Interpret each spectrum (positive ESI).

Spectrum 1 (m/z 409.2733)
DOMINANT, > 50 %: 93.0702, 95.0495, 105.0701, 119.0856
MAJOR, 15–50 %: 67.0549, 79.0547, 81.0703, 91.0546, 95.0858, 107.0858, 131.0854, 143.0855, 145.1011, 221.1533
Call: C27H37O3+; most likely C27H36O3 as [M+H]+. No structure assigned. CE 27.5.
Possible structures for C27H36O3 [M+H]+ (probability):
Apo-10'-violaxanthal, CC(C=CC=O)=CC=CC=C(C)C=CC=C(C)C=CC12OC1(C)CC(O)CC2(C)C 0.23
CC(C=CC=O)=CC=CC=C(C)C=CC=C(C)C1C=C2C(C)(C)CC(O)CC2(C)O1 (in silico) 0.05
CC(=O)CCCC(C)(C)C(=O)C=CC(C)=CC=CC(C)=CC=CC=C(C)C=CC=O 0.03
other 0.69
Peak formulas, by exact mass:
67.0549 = C5H7+
79.0547 = C6H7+
81.0703 = C6H9+
91.0546 = C7H7+
93.0702 = C7H9+
95.0495 = C6H7O+
95.0858 = C7H11+
105.0701 = C8H9+
107.0858 = C8H11+
119.0856 = C9H11+
131.0854 = C10H11+
143.0855 = C11H11+
145.1011 = C11H13+
221.1533 = C14H21O2+ (C13H16O lost)

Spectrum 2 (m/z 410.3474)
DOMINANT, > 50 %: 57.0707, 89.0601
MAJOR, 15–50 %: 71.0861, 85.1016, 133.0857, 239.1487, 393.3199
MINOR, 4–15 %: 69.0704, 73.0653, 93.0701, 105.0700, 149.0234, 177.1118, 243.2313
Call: Tentatively 2-[2-[2-[2-(2-undecoxyethoxy)ethoxy]ethoxy]ethoxy]ethanol, CCCCCCCCCCCOCCOCCOCCOCCOCCO or a related isomer (C21H44O6, [M+NH4]+). CE 27.5.
Possible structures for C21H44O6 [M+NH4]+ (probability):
2-[2-[2-[2-(2-undecoxyethoxy)ethoxy]ethoxy]ethoxy]ethanol, CCCCCCCCCCCOCCOCCOCCOCCOCCO 0.56
CC(C)CCCCCCCCOCCOCCOCCOCCOCCO 0.06
CCCCCCCC(C)CCOCCOCCOCCOCCOCCO 0.05
CCC(C)CCCCCCCOCCOCCOCCOCCOCCO 0.05
other 0.28
Peak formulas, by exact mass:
57.0707 = C4H9+
69.0704 = C5H9+
71.0861 = C5H11+
73.0653 = C4H9O+
85.1016 = C6H13+
93.0701 = C7H9+
105.0700 = C8H9+
239.1487 = C10H23O6+ (C11H25N lost)

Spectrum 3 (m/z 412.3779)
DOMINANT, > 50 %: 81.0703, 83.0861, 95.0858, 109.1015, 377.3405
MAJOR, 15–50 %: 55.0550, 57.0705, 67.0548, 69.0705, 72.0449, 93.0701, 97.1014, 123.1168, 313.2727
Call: C25H50NO3+; most likely C25H46O3 as [M+NH4]+. No structure assigned. CE 27.5.
Peak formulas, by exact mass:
55.0550 = C4H7+
57.0705 = C4H9+
67.0548 = C5H7+
69.0705 = C5H9+
81.0703 = C6H9+
83.0861 = C6H11+
93.0701 = C7H9+
95.0858 = C7H11+
97.1014 = C7H13+
109.1015 = C8H13+
123.1168 = C9H15+
377.3405 = C25H45O2+ (H2O + NH3 lost)

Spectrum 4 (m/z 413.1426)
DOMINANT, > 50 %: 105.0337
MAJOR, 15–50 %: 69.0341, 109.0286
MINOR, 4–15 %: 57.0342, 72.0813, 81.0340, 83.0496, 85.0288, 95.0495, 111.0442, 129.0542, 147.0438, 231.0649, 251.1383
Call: By mass alone: 111.0442 C6H7O2+, 109.0286 C6H5O2+, 95.0495 C6H7O+, 85.0288 C4H5O2+, 83.0496 C5H7O+, 81.0340 C5H5O+, 69.0341 C4H5O+. CE 27.5.

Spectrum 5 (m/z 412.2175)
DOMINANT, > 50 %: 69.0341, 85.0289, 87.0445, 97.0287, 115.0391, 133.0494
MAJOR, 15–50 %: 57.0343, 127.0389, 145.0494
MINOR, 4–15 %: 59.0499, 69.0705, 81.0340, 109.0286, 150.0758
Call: Tentatively CC(C)=CCCOC1OC(COC2OCC(O)(CO)C2O)C(O)C(O)C1O or a related isomer (C17H30O10, [M+NH4]+). CE 27.5.
Peak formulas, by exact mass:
57.0343 = C3H5O+
59.0499 = C3H7O+
69.0341 = C4H5O+
69.0705 = C5H9+
81.0340 = C5H5O+
85.0289 = C4H5O2+
87.0445 = C4H7O2+
97.0287 = C5H5O2+
109.0286 = C6H5O2+
115.0391 = C5H7O3+
127.0389 = C6H7O3+
133.0494 = C5H9O4+
145.0494 = C6H9O4+
150.0758 = C5H12NO4+

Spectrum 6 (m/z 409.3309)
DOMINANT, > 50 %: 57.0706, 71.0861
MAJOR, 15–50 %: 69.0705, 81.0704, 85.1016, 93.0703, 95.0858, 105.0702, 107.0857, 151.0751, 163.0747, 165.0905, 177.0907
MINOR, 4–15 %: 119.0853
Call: By mass alone: 119.0853 C9H11+, 107.0857 C8H11+, 105.0702 C8H9+, 95.0858 C7H11+, 93.0703 C7H9+, 85.1016 C6H13+, 81.0704 C6H9+, 71.0861 C5H11+, 69.0705 C5H9+. CE 27.5.

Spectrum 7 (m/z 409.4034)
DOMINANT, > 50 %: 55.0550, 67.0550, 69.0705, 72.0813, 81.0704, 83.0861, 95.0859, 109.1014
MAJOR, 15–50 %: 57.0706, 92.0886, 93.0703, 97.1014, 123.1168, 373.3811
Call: C27H53O2+; most likely C27H52O2 as [M+H]+. No structure assigned. CE 27.5.
Peak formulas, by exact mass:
55.0550 = C4H7+
57.0706 = C4H9+
67.0550 = C5H7+
69.0705 = C5H9+
81.0704 = C6H9+
83.0861 = C6H11+
93.0703 = C7H9+
95.0859 = C7H11+
97.1014 = C7H13+
109.1014 = C8H13+
123.1168 = C9H15+

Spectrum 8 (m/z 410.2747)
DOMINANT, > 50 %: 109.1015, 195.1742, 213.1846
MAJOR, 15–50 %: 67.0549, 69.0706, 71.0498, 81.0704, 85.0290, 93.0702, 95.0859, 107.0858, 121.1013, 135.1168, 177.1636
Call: [M+NH4]+ of C19H36O8; probably CC(O)CCC1C(COC2OC(CO)C(O)C(O)C2O)CC(O)CC1(C)C or a near isomer. CE 27.5.
Possible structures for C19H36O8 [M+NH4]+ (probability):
CC(O)CCC1C(COC2OC(CO)C(O)C(O)C2O)CC(O)CC1(C)C 0.22
iso-dihydrodendranthemoside A, CC(O)CCC1(O)C(C)CC(OC2OC(CO)C(O)C(O)C2O)CC1(C)C 0.09
CC(O)CCC1C(CO)CC(OC2OC(CO)C(O)C(O)C2O)CC1(C)C 0.04
CC1CC(O)CC(C)(C)C1CCC(O)COC1OC(CO)C(O)C(O)C1O 0.03
other 0.62
Peak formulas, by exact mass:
67.0549 = C5H7+
69.0706 = C5H9+
71.0498 = C4H7O+
81.0704 = C6H9+
85.0290 = C4H5O2+
93.0702 = C7H9+
95.0859 = C7H11+
107.0858 = C8H11+
109.1015 = C8H13+
121.1013 = C9H13+
135.1168 = C10H15+
177.1636 = C13H21+
195.1742 = C13H23O+
213.1846 = C13H25O2+ (C6H15NO6 lost)

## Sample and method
Study organism: Prunus persica
Instrument: Q Exactive
Data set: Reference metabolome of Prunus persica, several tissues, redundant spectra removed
